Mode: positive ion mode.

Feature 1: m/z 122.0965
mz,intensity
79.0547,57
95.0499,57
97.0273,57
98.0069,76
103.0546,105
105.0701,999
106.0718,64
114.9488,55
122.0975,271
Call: Ion formula C8H12N+; adduct and structure open. Class: Benzene and substituted derivatives. This scan alone may not settle the call. Observed at 316 s.
Fragment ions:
79.0547 = C6H7+ loss of C2H5N
105.0701 = C8H9+ loss of NH3
122.0975 = C8H12N+ precursor

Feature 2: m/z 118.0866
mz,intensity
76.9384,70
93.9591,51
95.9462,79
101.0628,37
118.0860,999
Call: Best ion formula, uncertain: C5H12NO2+. Observed at 372 s.

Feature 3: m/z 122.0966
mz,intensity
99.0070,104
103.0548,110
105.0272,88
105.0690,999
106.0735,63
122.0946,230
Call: Best ion formula, uncertain: C8H12N+. Observed at 375 s.
Fragment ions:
105.0690 = C8H9+ loss of NH3
122.0946 = C8H12N+ precursor

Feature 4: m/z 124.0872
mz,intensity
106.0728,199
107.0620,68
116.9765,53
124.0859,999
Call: Ion formula C6H10N3+; adduct and structure open. This scan alone may not settle the call. Observed at 394 s.

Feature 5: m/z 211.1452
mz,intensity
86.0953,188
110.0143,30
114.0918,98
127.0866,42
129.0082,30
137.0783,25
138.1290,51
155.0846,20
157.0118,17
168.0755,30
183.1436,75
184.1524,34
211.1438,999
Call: [M+H]+ of C11H18N2O2; a weak lead is Cyclo(proline-leucine), CC(C)CC1NC(=O)C2CCCN2C1=O or something close to it. Class: Carboxylic acids and derivatives. Observed at 404 s.
Fragment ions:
86.0953 = C5H12N+ loss of C6H7NO2
114.0918 = C6H12NO+ loss of C5H7NO
127.0866 = C6H11N2O+ loss of C5H8O
138.1290 = C9H16N+ loss of C2H3NO2
211.1438 = C11H19N2O2+ precursor
Possible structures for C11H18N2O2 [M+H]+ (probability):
Cyclo(proline-leucine), CC(C)CC1NC(=O)C2CCCN2C1=O 0.43
CCCCC1NC(=O)C2CCCN2C1=O 0.10
not listed 0.47

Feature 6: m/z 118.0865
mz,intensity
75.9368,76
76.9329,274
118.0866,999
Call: Best ion formula, uncertain: C5H12NO2+. Observed at 406 s.

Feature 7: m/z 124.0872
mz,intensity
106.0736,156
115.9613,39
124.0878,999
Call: Ion formula C6H10N3+; adduct and structure open. This scan alone may not settle the call. Observed at 416 s.

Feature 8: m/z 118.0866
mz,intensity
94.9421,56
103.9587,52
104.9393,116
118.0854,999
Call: Best ion formula, uncertain: C5H12NO2+. Observed at 435 s.

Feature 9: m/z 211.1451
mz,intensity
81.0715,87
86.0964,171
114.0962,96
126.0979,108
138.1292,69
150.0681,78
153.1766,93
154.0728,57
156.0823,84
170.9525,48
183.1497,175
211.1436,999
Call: [M+H]+ of C11H18N2O2; a weak lead is Cyclo(proline-leucine), CC(C)CC1NC(=O)C2CCCN2C1=O or something close to it. Observed at 436 s.

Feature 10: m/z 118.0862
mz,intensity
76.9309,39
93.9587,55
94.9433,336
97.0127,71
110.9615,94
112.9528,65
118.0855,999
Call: Best ion formula, uncertain: C5H12NO2+. Observed at 437 s.

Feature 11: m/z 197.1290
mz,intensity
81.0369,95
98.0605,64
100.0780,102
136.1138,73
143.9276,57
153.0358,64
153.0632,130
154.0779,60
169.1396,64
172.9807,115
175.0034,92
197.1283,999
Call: Best ion formula, uncertain: C10H17N2O2+. This scan alone may not settle the call. Observed at 438 s.

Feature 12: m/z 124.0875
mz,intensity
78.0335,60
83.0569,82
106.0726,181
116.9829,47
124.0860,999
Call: Ion formula C6H10N3+; adduct and structure open. This scan alone may not settle the call. Observed at 448 s.

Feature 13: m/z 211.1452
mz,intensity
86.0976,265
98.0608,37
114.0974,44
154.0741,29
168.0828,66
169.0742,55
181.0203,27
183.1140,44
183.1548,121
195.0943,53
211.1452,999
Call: Best ion formula, uncertain: C11H19N2O2+. Observed at 466 s.
Fragment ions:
86.0976 = C5H12N+ loss of C6H7NO2
98.0608 = C5H8NO+ loss of C6H11NO
183.1140 = C9H15N2O2+ loss of C2H4
211.1452 = C11H19N2O2+ precursor

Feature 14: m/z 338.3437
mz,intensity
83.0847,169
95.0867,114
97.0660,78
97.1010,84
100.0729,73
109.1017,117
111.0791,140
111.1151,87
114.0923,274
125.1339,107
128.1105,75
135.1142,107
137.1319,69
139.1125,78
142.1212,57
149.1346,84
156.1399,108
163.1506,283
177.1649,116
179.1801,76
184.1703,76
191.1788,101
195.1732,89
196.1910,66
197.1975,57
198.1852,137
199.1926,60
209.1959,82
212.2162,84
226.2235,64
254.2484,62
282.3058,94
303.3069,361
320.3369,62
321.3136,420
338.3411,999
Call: Probably FA 22:1 amide, C22H43NO, as [M+H]+. Observed at 469 s.
Fragment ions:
83.0847 = C6H11+
95.0867 = C7H11+
97.0660 = C6H9O+
97.1010 = C7H13+
109.1017 = C8H13+
111.0791 = C7H11O+
111.1151 = C8H15+
114.0923 = C6H12NO+
137.1319 = C10H17+
139.1125 = C9H15O+ loss of C13H29N
142.1212 = C8H16NO+ loss of C14H28
177.1649 = C13H21+ loss of C9H23NO
179.1801 = C13H23+ loss of C9H21NO
184.1703 = C11H22NO+ loss of C11H22
195.1732 = C13H23O+ loss of C9H21N
198.1852 = C12H24NO+ loss of C10H20
254.2484 = C16H32NO+ loss of C6H12
303.3069 = C22H39+ loss of H2O + NH3
321.3136 = C22H41O+ loss of NH3
338.3411 = C22H44NO+ precursor

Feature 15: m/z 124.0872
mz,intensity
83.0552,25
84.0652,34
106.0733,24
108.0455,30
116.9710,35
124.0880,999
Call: Best ion formula, uncertain: C6H10N3+. Observed at 498 s.

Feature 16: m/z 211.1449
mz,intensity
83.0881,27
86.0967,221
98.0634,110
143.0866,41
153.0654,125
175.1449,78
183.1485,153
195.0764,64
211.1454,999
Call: Ion C11H19N2O2+, likely [M+H]+ of C11H18N2O2; structure open. Class: Carboxylic acids and derivatives. Observed at 499 s.
Fragment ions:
86.0967 = C5H12N+ loss of C6H7NO2
153.0654 = C7H9N2O2+ loss of C4H10
183.1485 = C10H19N2O+ loss of CO
211.1454 = C11H19N2O2+ precursor
Possible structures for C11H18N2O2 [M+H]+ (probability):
Cyclo(proline-leucine), CC(C)CC1NC(=O)C2CCCN2C1=O 0.34
CCCCC1NC(=O)C2CCCN2C1=O 0.05
not listed 0.61

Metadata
Species named by the depositors: Escherichia coli
Instrument: maXis 4G
Preparation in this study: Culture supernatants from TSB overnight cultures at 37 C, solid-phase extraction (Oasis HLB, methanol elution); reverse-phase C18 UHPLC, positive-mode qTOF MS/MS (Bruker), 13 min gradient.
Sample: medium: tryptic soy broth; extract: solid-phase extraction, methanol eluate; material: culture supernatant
Study: AMG Bloom Attack
Tags: bacteria, cultures, bloom
